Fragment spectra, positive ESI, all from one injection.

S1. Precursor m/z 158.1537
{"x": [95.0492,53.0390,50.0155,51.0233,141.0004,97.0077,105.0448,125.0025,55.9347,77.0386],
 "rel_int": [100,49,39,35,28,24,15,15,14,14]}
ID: Ion formula probably C9H20NO+. The call may need more than this one scan. Some main peaks are unassigned, so the spectrum may be mixed. Observed at 141 s.

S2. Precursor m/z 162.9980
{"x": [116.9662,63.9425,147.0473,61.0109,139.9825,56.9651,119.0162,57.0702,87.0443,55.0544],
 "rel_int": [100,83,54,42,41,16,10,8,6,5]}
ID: Reads as inorganic or metal-containing ion. This scan alone may not settle the call. (p = 0.78). Observed at 141 s.

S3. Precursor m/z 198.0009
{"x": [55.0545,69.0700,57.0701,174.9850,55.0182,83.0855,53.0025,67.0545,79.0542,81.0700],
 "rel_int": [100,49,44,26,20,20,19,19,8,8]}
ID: Unassigned. Observed at 141 s.

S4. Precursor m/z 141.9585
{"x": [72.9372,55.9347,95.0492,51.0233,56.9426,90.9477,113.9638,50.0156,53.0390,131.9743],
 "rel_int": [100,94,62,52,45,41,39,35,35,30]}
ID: Probably not a sample metabolite as such: iron adduct ion, FeC3H4NO2+. (p = 0.97). Observed at 142 s.

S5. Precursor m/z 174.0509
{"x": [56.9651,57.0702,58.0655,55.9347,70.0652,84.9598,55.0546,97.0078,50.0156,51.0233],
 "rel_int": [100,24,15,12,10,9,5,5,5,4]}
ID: Small ions: 70.0652 C4H8N+, 55.0546 C4H7+. Observed at 143 s.

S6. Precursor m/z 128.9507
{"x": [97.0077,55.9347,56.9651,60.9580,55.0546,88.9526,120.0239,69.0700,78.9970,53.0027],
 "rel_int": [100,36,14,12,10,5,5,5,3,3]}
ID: Probably not a sample metabolite as such: iron adduct ion, FeC2H3NO2+. (p = 0.97). Observed at 143 s.

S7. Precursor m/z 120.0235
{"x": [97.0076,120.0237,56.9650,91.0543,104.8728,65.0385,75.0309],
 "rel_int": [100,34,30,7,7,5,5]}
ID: Unassigned. Observed at 144 s.

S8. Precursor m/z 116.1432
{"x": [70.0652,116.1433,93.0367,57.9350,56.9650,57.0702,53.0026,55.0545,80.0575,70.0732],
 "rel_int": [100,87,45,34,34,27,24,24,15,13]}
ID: Neutral losses: C3H9N to 57.0702. Small ions: 57.0702 C4H9+. Observed at 145 s.

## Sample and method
Sample origin: Homo sapiens
Acquired on: Q Exactive
Study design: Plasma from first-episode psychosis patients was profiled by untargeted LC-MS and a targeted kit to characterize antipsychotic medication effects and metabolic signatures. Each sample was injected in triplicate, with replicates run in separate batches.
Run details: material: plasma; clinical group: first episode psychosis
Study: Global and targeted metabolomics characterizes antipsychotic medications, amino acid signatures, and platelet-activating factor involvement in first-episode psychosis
